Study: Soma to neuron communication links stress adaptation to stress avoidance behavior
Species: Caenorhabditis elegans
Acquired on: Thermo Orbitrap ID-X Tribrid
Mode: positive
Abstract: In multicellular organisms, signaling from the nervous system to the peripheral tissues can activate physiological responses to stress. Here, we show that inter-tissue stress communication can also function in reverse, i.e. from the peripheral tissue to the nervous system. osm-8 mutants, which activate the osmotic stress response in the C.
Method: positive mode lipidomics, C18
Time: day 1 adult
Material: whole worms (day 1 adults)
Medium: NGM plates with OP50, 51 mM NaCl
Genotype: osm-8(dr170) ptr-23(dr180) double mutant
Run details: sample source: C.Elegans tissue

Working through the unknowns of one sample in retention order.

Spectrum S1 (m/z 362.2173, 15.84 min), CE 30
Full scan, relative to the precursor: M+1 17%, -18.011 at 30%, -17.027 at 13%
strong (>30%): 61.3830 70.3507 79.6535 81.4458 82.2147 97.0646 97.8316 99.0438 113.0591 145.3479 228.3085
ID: Composition C17H32NO7+; not identified further. Much of the strong signal is not assigned to this ion.

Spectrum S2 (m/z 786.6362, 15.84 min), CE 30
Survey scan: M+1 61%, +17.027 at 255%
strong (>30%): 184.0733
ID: Best ion formula, uncertain: C45H89NO7P+. (p = 0.88).
Peaks:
  184.0733 C5H15NO4P+

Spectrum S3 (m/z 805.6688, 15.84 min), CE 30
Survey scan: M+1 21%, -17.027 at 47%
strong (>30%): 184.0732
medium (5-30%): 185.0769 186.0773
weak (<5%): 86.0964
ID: Best ion formula, uncertain: C45H92N2O7P+. What was isolated is the M+2 isotope of that ion. (p = 0.63)

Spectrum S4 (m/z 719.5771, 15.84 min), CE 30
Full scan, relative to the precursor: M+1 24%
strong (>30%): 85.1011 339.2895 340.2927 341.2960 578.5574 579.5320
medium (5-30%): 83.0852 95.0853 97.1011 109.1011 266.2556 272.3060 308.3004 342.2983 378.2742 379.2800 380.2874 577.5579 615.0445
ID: Composition C40H81NO7P+; not identified further. Likely class: Glycerophospholipids. What was isolated is the M+1 isotope of that ion. (p = 0.94)

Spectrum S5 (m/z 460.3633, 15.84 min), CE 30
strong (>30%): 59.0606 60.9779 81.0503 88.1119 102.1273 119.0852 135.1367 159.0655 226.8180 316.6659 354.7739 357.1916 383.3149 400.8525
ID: Best ion formula, uncertain: C25H50NO6+. Much of the strong signal is not assigned to this ion. The spectrum may be mixed.

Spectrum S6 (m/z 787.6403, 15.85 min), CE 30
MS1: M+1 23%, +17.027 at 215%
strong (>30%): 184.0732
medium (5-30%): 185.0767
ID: Best ion formula, uncertain: C45H89NO7P+.

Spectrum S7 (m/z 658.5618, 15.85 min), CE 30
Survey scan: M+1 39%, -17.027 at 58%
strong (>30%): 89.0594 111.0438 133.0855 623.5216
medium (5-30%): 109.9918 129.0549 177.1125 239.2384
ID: Likely formula C38H72O7 ([M+NH4]+, ion C38H76NO7+). (p = 0.85).
Possible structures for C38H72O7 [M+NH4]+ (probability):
  CCCCCCCCCCCCCCCC(=O)OCC(OC(=O)CCCCCCCCCCCCCCC)C1OCC(O)C1O (in silico), p=0.06
  CCCCCCCCCCCCCCCC(=O)OC(CO)C1OCC(O)C1OC(=O)CCCCCCCCCCCCCCC, p=0.05
  CC(C)CCCCCCCCCCCCC(=O)OC(CO)C1OCC(O)C1OC(=O)CCCCCCCCCCCCC(C)C, p=0.03
  CC(C)CCCCCCCCCCCCC(=O)OCC(OC(=O)CCCCCCCCCCCCC(C)C)C1OCC(O)C1O (in silico), p=0.03
  none of these, p=0.83
Peaks:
  111.0438 C6H7O2+
  129.0549 C6H9O3+
  623.5216 C38H71O6+

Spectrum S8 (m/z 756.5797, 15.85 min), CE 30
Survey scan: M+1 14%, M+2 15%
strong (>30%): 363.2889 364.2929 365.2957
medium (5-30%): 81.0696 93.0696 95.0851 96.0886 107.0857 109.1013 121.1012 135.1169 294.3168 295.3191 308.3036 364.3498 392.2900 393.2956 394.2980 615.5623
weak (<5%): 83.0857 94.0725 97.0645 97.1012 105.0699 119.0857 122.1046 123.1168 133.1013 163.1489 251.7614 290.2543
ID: Low-mass fragments fit 135.1169 C10H15+, 121.1012 C9H13+, 109.1013 C8H13+, 107.0857 C8H11+, 95.0851 C7H11+, 93.0696 C7H9+, 81.0696 C6H9+.

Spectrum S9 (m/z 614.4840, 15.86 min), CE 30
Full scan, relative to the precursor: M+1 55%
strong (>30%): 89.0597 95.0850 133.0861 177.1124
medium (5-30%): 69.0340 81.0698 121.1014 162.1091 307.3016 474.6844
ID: Best ion formula, uncertain: C31H68NO10+. (p = 0.55).
Possible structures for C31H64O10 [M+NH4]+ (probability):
  CCCCCCCCCCCCCOCCOCCOCCOCCOCCOCCOCCOCCOCCO, p=0.16
  none of these, p=0.84
Peaks:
  69.0340 C4H5O+
  81.0698 C6H9+
  89.0597 C4H9O2+
  95.0850 C7H11+
  121.1014 C9H13+
  133.0861 C6H13O3+
  177.1124 C8H17O4+

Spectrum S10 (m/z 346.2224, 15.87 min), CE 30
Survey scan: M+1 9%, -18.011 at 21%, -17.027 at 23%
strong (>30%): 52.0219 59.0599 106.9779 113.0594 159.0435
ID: Best ion formula, uncertain: C17H32NO6+. This scan alone may not settle the call. Much of the strong signal is not assigned to this ion.

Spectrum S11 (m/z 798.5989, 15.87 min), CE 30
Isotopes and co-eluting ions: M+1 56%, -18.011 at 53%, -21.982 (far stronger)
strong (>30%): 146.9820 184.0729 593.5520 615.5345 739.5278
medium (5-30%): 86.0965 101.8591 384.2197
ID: Composition C45H85NO8P+; not identified further. This scan alone may not settle the call. (p = 0.97).
Peaks:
  86.0965 C5H12N+
  184.0729 C5H15NO4P+
  593.5520 C41H71NO+•
  615.5345 C40H71O4+
  739.5278 C42H76O8P+

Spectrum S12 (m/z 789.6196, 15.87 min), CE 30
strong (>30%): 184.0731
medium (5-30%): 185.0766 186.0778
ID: Likely the lipid PC 36:1 (C44H86NO8P, [M+H]+). What was isolated is the M+1 isotope of that ion. (p = 0.79) The spectrum may be mixed.

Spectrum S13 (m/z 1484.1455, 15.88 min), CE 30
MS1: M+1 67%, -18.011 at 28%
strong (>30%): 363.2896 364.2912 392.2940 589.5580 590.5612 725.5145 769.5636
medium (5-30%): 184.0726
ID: Best ion formula, uncertain: C84H161N2O14P2+. Another ion of the same compound would help confirm this. Much of the strong signal is not assigned to this ion.

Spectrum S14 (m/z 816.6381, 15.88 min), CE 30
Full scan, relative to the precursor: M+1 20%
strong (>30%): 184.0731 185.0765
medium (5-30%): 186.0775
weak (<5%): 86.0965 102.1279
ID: Tentatively the lipid PC 38:2 (C46H88NO8P, [M+H]+). What was isolated is the M+2 isotope of that ion. (p = 0.58)

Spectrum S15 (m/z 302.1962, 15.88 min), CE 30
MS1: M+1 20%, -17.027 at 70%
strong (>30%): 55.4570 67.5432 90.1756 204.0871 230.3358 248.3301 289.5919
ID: Composition C15H28NO5+; not identified further. This scan alone may not settle the call. Much of the strong signal is not assigned to this ion.
